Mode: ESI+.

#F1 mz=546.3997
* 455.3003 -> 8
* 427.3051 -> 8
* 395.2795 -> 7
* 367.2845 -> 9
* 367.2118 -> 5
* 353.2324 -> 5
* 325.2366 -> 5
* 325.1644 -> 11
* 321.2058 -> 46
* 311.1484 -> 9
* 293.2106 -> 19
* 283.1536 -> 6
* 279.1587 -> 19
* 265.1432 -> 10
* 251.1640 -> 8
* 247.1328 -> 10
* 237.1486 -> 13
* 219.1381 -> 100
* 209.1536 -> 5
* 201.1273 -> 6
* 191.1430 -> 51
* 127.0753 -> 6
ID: Best ion formula, uncertain: C29H56NO8+. tR 7.0 min.
Assigned peaks: 427.3051 = C24H43O6+ (C5H13NO2 lost); 367.2845 = C22H39O4+ (C7H17NO4 lost); 325.2366 = C19H33O4+; 293.2106 = C18H29O3+; 283.1536 = C15H23O5+; 279.1587 = C16H23O4+; 265.1432 = C15H21O4+; 251.1640 = C15H23O3+; 247.1328 = C15H19O3+; 237.1486 = C14H21O3+; 219.1381 = C14H19O2+; 209.1536 = C13H21O2+; 201.1273 = C14H17O+; 191.1430 = C13H19O+; 127.0753 = C7H11O2+

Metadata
Sample origin: Homo sapiens
MS platform: Q Exactive
Sample: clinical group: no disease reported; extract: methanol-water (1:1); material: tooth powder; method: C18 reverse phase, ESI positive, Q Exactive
Data set: phase2 1000 teeth
Tags: Teeth, Stains
MassIVE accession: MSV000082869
